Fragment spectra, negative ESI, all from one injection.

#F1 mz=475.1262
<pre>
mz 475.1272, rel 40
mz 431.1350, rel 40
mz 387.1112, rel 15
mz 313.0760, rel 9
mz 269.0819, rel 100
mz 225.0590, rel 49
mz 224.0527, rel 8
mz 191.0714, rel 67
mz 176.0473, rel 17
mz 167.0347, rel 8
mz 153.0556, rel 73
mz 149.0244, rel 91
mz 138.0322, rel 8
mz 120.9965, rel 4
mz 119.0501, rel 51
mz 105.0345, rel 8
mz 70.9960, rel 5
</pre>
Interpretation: Fragments with one fitting formula: 153.0556 C8H9O3-. Energy setting: 27.5.

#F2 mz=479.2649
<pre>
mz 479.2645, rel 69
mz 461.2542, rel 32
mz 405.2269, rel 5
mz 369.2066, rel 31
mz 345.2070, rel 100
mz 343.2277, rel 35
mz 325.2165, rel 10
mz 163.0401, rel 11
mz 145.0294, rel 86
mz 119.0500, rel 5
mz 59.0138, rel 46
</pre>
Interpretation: Ion formula probably C26H39O8-. Confidence 0.80. Energy setting: 27.5.
Fragment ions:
  59.0138: C2H3O2-
  119.0500: C8H7O-
  145.0294: C9H5O2-
  163.0401: C9H7O3-
  343.2277: C22H31O3-
  345.2070: C21H29O4-
  369.2066: C23H29O4-
  461.2542: C26H37O7- (H2O lost)
  479.2645: precursor

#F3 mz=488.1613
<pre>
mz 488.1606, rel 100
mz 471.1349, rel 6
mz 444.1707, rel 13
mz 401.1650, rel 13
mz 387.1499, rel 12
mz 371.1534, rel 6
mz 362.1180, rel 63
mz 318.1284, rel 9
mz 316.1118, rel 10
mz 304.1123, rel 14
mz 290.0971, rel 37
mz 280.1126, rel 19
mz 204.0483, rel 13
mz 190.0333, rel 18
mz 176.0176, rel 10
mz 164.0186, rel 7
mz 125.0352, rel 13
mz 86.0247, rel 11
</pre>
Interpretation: Fragments with one fitting formula: 86.0247 C3H4NO2-. Energy setting: 27.5.

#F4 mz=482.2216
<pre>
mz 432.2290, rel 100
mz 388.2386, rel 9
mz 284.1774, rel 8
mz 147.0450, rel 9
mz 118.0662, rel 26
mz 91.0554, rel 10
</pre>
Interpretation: Formula candidates: C27H33ClN3O3- 0.12. Fragments with one fitting formula: 118.0662 C8H8N-, 91.0554 C7H7-. Energy setting: 27.5.

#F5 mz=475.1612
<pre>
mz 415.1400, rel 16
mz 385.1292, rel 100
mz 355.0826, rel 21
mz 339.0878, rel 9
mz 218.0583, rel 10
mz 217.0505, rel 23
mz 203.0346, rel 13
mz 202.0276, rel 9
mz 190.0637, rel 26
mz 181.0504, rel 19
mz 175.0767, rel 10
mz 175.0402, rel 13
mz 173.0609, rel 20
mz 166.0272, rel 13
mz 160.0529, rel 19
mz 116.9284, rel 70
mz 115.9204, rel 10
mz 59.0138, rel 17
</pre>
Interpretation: Ion formula probably C24H27O10-. Confidence 0.84. Energy setting: 27.5.
Fragment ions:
  59.0138: C2H3O2-
  160.0529: C10H8O2-•
  166.0272: C8H6O4-•
  173.0609: C11H9O2-
  175.0402: C10H7O3-
  175.0767: C11H11O2-
  181.0504: C9H9O4-
  190.0637: C11H10O3-•
  203.0346: C11H7O4-
  217.0505: C12H9O4-
  218.0583: C12H10O4-•
  339.0878: C19H15O6-
  355.0826: C19H15O7-
  385.1292: C21H21O7- (C3H6O3 lost)
  415.1400: C22H23O8- (C2H4O2 lost)

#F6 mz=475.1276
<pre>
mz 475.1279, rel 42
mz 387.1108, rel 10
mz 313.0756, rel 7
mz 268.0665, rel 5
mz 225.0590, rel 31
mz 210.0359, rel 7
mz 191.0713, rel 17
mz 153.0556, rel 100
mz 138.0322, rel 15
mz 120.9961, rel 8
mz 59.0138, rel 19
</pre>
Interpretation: Ion C20H27O11S-, likely [M-H]- of C20H28O11S; structure open. Confidence 0.83. Energy setting: 27.5.
Fragment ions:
  59.0138: C2H3O2-
  120.9961: C3H5O3S-
  138.0322: C7H6O3-•
  153.0556: C8H9O3-
  191.0713: C11H11O3-
  225.0590: C11H13O3S-
  313.0756: C14H17O6S-
  475.1279: precursor

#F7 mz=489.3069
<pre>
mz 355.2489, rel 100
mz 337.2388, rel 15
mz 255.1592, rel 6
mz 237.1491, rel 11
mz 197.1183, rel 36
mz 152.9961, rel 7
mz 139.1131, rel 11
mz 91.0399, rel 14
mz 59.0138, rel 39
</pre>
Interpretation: Ion formula probably C25H45O9-. Confidence 0.60. Energy setting: 27.5.
Fragment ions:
  59.0138: C2H3O2-
  91.0399: C3H7O3-
  139.1131: C9H15O-
  197.1183: C11H17O3-
  237.1491: C14H21O3-
  337.2388: C20H33O4-
  355.2489: C20H35O5-

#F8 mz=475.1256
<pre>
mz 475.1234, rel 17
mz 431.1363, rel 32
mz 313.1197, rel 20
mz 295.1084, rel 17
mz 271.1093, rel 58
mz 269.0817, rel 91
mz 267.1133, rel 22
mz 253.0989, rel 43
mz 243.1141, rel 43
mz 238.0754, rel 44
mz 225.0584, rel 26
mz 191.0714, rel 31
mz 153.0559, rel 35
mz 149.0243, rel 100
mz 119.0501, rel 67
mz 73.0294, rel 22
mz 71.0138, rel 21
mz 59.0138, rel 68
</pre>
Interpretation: Precursor loses CO2 to 431.1363. Fragments with one fitting formula: 153.0559 C8H9O3-, 149.0243 C8H5O3-, 73.0294 C3H5O2-, 71.0138 C3H3O2-, 59.0138 C2H3O2-. Energy setting: 27.5.

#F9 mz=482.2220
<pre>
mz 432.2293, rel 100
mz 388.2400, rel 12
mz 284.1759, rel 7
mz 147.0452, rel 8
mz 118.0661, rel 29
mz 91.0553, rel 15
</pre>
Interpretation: Formula candidates: C27H33ClN3O3- 0.24. Fragments with one fitting formula: 118.0661 C8H8N-, 91.0553 C7H7-. Energy setting: 27.5.

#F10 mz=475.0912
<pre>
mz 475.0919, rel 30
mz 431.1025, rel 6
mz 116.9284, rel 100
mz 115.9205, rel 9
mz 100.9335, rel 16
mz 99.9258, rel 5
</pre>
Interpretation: Reads as inorganic or metal-containing ion. Confidence 0.80. Energy setting: 27.5.

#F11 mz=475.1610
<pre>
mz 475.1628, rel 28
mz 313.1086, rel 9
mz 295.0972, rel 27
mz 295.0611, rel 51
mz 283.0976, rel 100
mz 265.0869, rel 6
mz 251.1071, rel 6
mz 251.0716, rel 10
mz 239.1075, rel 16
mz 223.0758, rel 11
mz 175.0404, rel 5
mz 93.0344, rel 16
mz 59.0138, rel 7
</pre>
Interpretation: Ion formula probably C24H27O10-. Confidence 0.88. Energy setting: 27.5.
Fragment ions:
  59.0138: C2H3O2-
  93.0344: C6H5O-
  175.0404: C10H7O3-
  239.1075: C16H15O2-
  251.0716: C16H11O3-
  265.0869: C17H13O3-
  283.0976: C17H15O4-
  295.0611: C17H11O5-
  295.0972: C18H15O4-
  313.1086: C18H17O5-
  475.1628: precursor

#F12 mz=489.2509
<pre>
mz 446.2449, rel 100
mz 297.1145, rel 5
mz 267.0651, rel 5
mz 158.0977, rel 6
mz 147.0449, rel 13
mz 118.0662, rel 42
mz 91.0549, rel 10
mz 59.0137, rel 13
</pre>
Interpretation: Formula candidates: C28H33N4O4- 0.24. Precursor loses HNCO to 446.2449. Fragments with one fitting formula: 158.0977 C11H12N-, 118.0662 C8H8N-, 91.0549 C7H7-, 59.0137 C2H3O2-. Energy setting: 27.5.

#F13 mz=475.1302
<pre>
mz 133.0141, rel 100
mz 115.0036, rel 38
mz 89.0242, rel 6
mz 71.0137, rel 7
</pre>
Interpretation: Ion formula probably C16H27O16-. Confidence 0.51. Energy setting: 27.5.
Fragment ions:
  71.0137: C3H3O2-
  89.0242: C3H5O3-
  115.0036: C4H3O4-
  133.0141: C4H5O5-

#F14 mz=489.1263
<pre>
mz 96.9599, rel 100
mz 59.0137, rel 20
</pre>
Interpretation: Formula candidates: C24H26ClN2O5S- 0.24. Fragments with one fitting formula: 59.0137 C2H3O2-. Energy setting: 27.5.

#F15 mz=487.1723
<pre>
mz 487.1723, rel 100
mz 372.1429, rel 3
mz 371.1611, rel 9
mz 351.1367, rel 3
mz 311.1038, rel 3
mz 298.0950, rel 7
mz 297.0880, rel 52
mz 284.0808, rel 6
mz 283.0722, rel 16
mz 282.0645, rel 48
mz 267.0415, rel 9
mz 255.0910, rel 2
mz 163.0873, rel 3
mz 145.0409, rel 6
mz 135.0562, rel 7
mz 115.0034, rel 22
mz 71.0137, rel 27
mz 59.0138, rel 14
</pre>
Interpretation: Formula candidates: C24H27N2O9- 0.81. Top candidate: [M-H]- of C24H28N2O9. Assuming C24H27N2O9-: fragments: 371.1611 C20H23N2O5-, 351.1367 C20H19N2O4-, 311.1038 C17H15N2O4-, 297.0880 C16H13N2O4-, 283.0722 C15H11N2O4-, 163.0873 C9H11N2O-, 145.0409 C8H5N2O-, 135.0562 C7H7N2O-, 115.0034 C4H3O4-, 71.0137 C3H3O2-, 59.0138 C2H3O2-. Energy setting: 27.5.

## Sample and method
Study organism: Selaginella moellendorffii
Instrument: Q Exactive
Dataset: Reference metabolome of Selaginella moellendorffii, several tissues, redundant spectra removed
